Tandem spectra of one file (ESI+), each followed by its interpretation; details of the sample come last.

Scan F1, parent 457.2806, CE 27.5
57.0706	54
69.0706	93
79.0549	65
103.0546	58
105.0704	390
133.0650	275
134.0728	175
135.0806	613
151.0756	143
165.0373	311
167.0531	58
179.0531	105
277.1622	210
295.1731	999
Ion C25H45O3S2+, likely [M+H]+ of C25H44O3S2; structure open. Confidence 0.80.
Fragment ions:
m/z 57.0706 C4H9+
m/z 69.0706 C5H9+
m/z 79.0549 C6H7+
m/z 103.0546 C8H7+
m/z 105.0704 C8H9+
m/z 133.0650 C9H9O+
m/z 134.0728 C9H10O+•
m/z 135.0806 C9H11O+
m/z 151.0756 C9H11O2+
m/z 165.0373 C9H9OS+
m/z 167.0531 C9H11OS+
m/z 179.0531 C10H11OS+
m/z 277.1622 C17H25OS+ (C8H20O2S lost)
m/z 295.1731 C17H27O2S+ (C8H18OS lost)

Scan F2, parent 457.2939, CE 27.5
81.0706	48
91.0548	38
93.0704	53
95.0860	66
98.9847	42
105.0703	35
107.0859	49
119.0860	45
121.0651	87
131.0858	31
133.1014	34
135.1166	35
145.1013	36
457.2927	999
Candidate ion formulas, none certain: C28H41O5+, score 0.17. By mass alone: 145.1013 C11H13+, 135.1166 C10H15+, 133.1014 C10H13+, 131.0858 C10H11+, 121.0651 C8H9O+, 119.0860 C9H11+, 107.0859 C8H11+, 105.0703 C8H9+, 95.0860 C7H11+, 93.0704 C7H9+, 91.0548 C7H7+, 81.0706 C6H9+.

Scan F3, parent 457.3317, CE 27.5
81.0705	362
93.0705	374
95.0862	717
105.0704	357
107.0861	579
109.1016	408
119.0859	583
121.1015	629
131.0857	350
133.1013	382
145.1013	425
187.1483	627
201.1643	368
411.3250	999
Composition C29H45O4+; not identified further. Confidence 1.00.
Fragment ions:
m/z 81.0705 C6H9+
m/z 93.0705 C7H9+
m/z 95.0862 C7H11+
m/z 105.0704 C8H9+
m/z 107.0861 C8H11+
m/z 109.1016 C8H13+
m/z 119.0859 C9H11+
m/z 121.1015 C9H13+
m/z 131.0857 C10H11+
m/z 133.1013 C10H13+
m/z 145.1013 C11H13+
m/z 187.1483 C14H19+
m/z 201.1643 C15H21+

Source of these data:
Organism listed for the study: Osmanthus fragrans
MS platform: Q Exactive
Dataset: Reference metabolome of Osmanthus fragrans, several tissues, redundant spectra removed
